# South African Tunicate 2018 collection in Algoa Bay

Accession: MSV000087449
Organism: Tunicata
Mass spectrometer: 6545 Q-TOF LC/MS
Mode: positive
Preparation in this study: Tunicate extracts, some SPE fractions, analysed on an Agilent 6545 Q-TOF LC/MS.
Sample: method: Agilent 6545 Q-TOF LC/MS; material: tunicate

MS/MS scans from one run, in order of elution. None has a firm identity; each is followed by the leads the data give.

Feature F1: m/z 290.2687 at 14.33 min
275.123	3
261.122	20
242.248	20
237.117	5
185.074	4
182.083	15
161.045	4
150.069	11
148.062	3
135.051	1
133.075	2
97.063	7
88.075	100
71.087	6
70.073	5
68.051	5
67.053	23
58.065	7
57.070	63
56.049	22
Ion C16H36NO3+, likely [M+H]+ of C16H35NO3; structure open. Confidence 0.72.
Peak formulas, by exact mass: m/z 56.049 C3H6N+; m/z 57.070 C4H9+; m/z 58.065 C3H8N+; m/z 88.075 C4H10NO+; m/z 242.248 C15H32NO+ (loss of CH4O2)

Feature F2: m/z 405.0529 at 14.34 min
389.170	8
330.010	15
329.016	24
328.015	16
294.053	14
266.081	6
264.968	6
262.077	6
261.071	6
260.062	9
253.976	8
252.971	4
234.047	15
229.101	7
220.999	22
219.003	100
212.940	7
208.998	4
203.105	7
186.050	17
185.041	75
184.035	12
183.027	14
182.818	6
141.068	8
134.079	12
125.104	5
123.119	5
Ion C24H18ClS2+, likely [M]+ of C24H18ClS2; structure open. Confidence 0.73.
Candidates for C24H18ClS2 [M]+, with the chance of each: (4-chlorophenyl)-phenyl-(4-phenylsulfanylphenyl)sulfanium, Clc1ccc([S+](c2ccccc2)c2ccc(Sc3ccccc3)cc2)cc1 (0.07); Clc1cc([S+](c2ccccc2)c2ccccc2)ccc1Sc1ccccc1 (in silico) (0.03); something else (0.90)
Peak formulas, by exact mass: m/z 184.035 C12H8S+•; m/z 185.041 C12H9S+; m/z 186.050 C12H10S+•; m/z 219.003 C12H8ClS+; m/z 229.101 C18H13+; m/z 294.053 C18H14S2+•; m/z 328.015 C18H13ClS2+•

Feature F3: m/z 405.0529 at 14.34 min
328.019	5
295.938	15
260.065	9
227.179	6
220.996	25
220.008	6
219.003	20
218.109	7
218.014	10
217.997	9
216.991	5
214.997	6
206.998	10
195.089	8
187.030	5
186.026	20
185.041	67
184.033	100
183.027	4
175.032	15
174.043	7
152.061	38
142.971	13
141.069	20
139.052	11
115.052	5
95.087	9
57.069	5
Tentative composition C24H18ClS2+. Confidence 0.75.
Peak formulas, by exact mass: m/z 57.069 C4H9+; m/z 141.069 C11H9+; m/z 142.971 C6H4ClS+; m/z 152.061 C12H8+•; m/z 183.027 C12H7S+; m/z 184.033 C12H8S+•; m/z 216.991 C9H10ClS2+; m/z 219.003 C12H8ClS+

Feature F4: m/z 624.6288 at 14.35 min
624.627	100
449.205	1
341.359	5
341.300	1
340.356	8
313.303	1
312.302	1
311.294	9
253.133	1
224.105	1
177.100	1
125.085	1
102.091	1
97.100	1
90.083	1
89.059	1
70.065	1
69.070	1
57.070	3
Tentatively 2-[2-hydroxyethyl(octadecyl)amino]ethyl octadecanoate, CCCCCCCCCCCCCCCCCCN(CCO)CCOC(=O)CCCCCCCCCCCCCCCCC or a related isomer (C40H81NO3, [M+H]+). Confidence 0.67.
Candidates for C40H81NO3 [M+H]+, with the chance of each: 2-[2-hydroxyethyl(octadecyl)amino]ethyl octadecanoate, CCCCCCCCCCCCCCCCCCN(CCO)CCOC(=O)CCCCCCCCCCCCCCCCC (0.67); something else (0.33)
Peak formulas, by exact mass: m/z 57.070 C4H9+; m/z 69.070 C5H9+; m/z 70.065 C4H8N+; m/z 102.091 C5H12NO+; m/z 311.294 C20H39O2+; m/z 340.356 C22H46NO+; m/z 624.627 C40H82NO3+ precursor

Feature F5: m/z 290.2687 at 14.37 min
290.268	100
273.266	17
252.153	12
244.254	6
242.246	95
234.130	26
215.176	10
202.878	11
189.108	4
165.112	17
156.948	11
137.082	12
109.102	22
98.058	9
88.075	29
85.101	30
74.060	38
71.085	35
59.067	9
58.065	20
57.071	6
Tentative composition C16H36NO3+. Confidence 0.79.
Candidates for C16H32O3 [M+NH4]+, with the chance of each: hydroxyhexadecanoate, CCCCCCCCCCCCCCC(O)C(=O)O (0.21); something else (0.79)
Peak formulas, by exact mass: m/z 57.071 C4H9+; m/z 58.065 C3H8N+; m/z 71.085 C5H11+; m/z 74.060 C3H8NO+; m/z 85.101 C6H13+; m/z 109.102 C8H13+; m/z 242.246 C15H32NO+ (loss of CH4O2); m/z 290.268 C16H36NO3+ precursor

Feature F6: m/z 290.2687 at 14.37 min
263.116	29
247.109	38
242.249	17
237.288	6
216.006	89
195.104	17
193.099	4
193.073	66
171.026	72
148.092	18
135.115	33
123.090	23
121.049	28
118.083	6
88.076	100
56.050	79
The ion is C16H36NO3+. Some main peaks are unassigned, so the spectrum may be mixed.

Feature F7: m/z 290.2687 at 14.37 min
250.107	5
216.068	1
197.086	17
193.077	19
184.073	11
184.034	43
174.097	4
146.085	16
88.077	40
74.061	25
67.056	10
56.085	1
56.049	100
The ion is C16H36NO3+. This scan alone may not settle the call. Some main peaks are unassigned, so the spectrum may be mixed.

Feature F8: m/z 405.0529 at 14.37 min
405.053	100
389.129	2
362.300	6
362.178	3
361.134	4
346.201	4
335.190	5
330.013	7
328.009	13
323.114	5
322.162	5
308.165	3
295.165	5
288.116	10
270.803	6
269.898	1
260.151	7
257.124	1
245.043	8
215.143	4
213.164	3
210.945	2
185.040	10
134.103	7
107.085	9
Tentative composition C24H18ClS2+. This scan alone may not settle the call.

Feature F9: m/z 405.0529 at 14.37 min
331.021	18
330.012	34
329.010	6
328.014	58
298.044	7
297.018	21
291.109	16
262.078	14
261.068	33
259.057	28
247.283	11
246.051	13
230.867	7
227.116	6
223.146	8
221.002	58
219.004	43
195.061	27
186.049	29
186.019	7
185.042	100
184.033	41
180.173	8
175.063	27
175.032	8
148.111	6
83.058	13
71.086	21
Ion C24H18ClS2+, likely [M]+ of C24H18ClS2; structure open. Confidence 0.72.
Candidates for C24H18ClS2 [M]+, with the chance of each: (4-chlorophenyl)-phenyl-(4-phenylsulfanylphenyl)sulfanium, Clc1ccc([S+](c2ccccc2)c2ccc(Sc3ccccc3)cc2)cc1 (0.07); Clc1cc([S+](c2ccccc2)c2ccccc2)ccc1Sc1ccccc1 (in silico) (0.03); something else (0.90)
Peak formulas, by exact mass: m/z 184.033 C12H8S+•; m/z 185.042 C12H9S+; m/z 186.049 C12H10S+•; m/z 219.004 C12H8ClS+; m/z 246.051 C17H10S+•; m/z 259.057 C18H11S+; m/z 328.014 C18H13ClS2+•

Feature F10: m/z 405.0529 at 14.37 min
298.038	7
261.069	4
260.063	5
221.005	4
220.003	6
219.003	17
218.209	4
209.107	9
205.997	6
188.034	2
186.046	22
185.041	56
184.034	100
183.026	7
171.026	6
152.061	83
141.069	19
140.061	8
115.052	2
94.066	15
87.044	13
Tentative composition C24H18ClS2+. Confidence 0.75.
Peak formulas, by exact mass: m/z 152.061 C12H8+•; m/z 171.026 C11H7S+; m/z 183.026 C12H7S+; m/z 184.034 C12H8S+•; m/z 219.003 C12H8ClS+

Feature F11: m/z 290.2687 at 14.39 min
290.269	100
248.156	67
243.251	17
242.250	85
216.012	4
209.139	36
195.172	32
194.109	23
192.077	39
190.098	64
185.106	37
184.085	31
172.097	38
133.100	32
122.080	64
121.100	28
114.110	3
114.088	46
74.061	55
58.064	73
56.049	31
Tentative composition C16H36NO3+.

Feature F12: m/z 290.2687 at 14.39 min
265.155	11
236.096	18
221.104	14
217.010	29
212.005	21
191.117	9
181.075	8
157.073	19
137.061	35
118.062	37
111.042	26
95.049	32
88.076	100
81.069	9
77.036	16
Tentative composition C16H36NO3+.

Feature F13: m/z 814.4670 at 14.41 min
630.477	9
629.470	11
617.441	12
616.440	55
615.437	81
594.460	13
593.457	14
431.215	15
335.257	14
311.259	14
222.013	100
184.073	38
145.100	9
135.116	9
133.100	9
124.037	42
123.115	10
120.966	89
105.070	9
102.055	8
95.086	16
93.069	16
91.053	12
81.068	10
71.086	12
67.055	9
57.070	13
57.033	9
Fragments with one fitting formula: 145.100 C11H13+, 105.070 C8H9+, 102.055 C4H8NO2+, 95.086 C7H11+, 71.086 C5H11+, 67.055 C5H7+, 57.070 C4H9+, 57.033 C3H5O+. Formula: undetermined. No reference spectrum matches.

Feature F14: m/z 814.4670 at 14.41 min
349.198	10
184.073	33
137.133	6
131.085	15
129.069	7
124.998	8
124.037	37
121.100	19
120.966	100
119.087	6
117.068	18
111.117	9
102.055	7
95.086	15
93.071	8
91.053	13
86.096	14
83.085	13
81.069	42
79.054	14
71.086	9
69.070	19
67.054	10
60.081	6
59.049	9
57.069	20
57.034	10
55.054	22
Fragments with one fitting formula: 131.085 C10H11+, 121.100 C9H13+, 111.117 C8H15+, 102.055 C4H8NO2+, 95.086 C7H11+, 91.053 C7H7+, 86.096 C5H12N+, 83.085 C6H11+, 81.069 C6H9+, 79.054 C6H7+, 71.086 C5H11+, 69.070 C5H9+, 67.054 C5H7+, 60.081 C3H10N+, 59.049 C3H7O+, 57.069 C4H9+, 57.034 C3H5O+, 55.054 C4H7+. Formula: undetermined. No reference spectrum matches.

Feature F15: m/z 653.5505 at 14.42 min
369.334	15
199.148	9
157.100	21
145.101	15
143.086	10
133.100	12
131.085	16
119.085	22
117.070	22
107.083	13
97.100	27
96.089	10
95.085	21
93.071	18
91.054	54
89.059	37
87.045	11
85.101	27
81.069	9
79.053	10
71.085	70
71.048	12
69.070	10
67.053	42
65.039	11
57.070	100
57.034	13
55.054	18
Ion C43H73O4+, likely [M+H-H2O]+ of C43H74O5; structure open. This scan alone may not settle the call. Confidence 0.82.
Peak formulas, by exact mass: m/z 55.054 C4H7+; m/z 57.034 C3H5O+; m/z 57.070 C4H9+; m/z 65.039 C5H5+; m/z 67.053 C5H7+; m/z 69.070 C5H9+; m/z 71.048 C4H7O+; m/z 71.085 C5H11+; m/z 81.069 C6H9+; m/z 85.101 C6H13+; m/z 87.045 C4H7O2+; m/z 91.054 C7H7+; m/z 95.085 C7H11+; m/z 97.100 C7H13+; m/z 117.070 C9H9+; m/z 119.085 C9H11+; m/z 131.085 C10H11+; m/z 143.086 C11H11+; m/z 145.101 C11H13+; m/z 199.148 C15H19+; m/z 369.334 C23H45O3+

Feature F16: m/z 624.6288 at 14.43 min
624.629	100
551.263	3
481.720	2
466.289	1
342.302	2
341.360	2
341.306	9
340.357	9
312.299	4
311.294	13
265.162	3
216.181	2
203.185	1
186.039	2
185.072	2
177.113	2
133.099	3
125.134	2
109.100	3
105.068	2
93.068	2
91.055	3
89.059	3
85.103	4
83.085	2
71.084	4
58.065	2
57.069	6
Tentative composition C40H82NO3+. Confidence 0.84.
Peak formulas, by exact mass: m/z 57.069 C4H9+; m/z 58.065 C3H8N+; m/z 83.085 C6H11+; m/z 91.055 C7H7+; m/z 311.294 C20H39O2+; m/z 340.357 C22H46NO+; m/z 341.306 C21H41O3+; m/z 342.302 C20H40NO3+; m/z 624.629 C40H82NO3+ precursor

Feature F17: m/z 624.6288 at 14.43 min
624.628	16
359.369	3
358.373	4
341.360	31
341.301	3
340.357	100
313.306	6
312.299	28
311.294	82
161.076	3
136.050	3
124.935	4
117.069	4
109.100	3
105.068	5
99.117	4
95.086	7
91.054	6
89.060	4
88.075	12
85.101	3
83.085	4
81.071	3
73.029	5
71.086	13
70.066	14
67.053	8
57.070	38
Tentatively 2-[2-hydroxyethyl(octadecyl)amino]ethyl octadecanoate, CCCCCCCCCCCCCCCCCCN(CCO)CCOC(=O)CCCCCCCCCCCCCCCCC or a related isomer (C40H81NO3, [M+H]+). Class: Fatty Acyls. Confidence 0.69.
Candidates for C40H81NO3 [M+H]+, with the chance of each: 2-[2-hydroxyethyl(octadecyl)amino]ethyl octadecanoate, CCCCCCCCCCCCCCCCCCN(CCO)CCOC(=O)CCCCCCCCCCCCCCCCC (0.69); something else (0.31)
Peak formulas, by exact mass: m/z 57.070 C4H9+; m/z 70.066 C4H8N+; m/z 71.086 C5H11+; m/z 73.029 C3H5O2+; m/z 88.075 C4H10NO+; m/z 91.054 C7H7+; m/z 95.086 C7H11+; m/z 311.294 C20H39O2+; m/z 340.357 C22H46NO+; m/z 624.628 C40H82NO3+ precursor

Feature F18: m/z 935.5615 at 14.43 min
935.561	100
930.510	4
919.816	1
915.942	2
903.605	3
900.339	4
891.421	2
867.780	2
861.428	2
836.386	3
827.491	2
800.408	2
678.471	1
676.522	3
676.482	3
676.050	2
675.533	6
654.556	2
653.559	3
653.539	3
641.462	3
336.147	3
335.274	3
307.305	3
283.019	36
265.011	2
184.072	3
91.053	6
Probably PI 40:5, C49H85O13P, as [M+Na]+. Confidence 0.75.
Peak formulas, by exact mass: m/z 283.019 C6H13NaO9P+; m/z 335.274 C25H35+; m/z 653.559 C38H79NaO4P+; m/z 935.561 C49H85NaO13P+ precursor

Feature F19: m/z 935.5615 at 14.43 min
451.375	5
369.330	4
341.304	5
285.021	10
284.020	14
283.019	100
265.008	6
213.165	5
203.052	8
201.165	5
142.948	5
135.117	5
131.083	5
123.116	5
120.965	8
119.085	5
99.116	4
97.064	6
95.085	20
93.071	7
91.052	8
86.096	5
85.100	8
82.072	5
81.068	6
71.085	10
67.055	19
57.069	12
Probably PI 40:5, C49H85O13P, as [M+Na]+. Confidence 0.75.
Peak formulas, by exact mass: m/z 57.069 C4H9+; m/z 67.055 C5H7+; m/z 71.085 C5H11+; m/z 85.100 C6H13+; m/z 93.071 C7H9+; m/z 95.085 C7H11+; m/z 97.064 C6H9O+; m/z 99.116 C7H15+; m/z 119.085 C9H11+; m/z 123.116 C9H15+; m/z 135.117 C10H15+; m/z 201.165 C15H21+; m/z 203.052 C6H12NaO6+; m/z 213.165 C16H21+; m/z 265.008 C6H11NaO8P+; m/z 283.019 C6H13NaO9P+; m/z 341.304 C21H41O3+; m/z 451.375 C26H52NaO4+
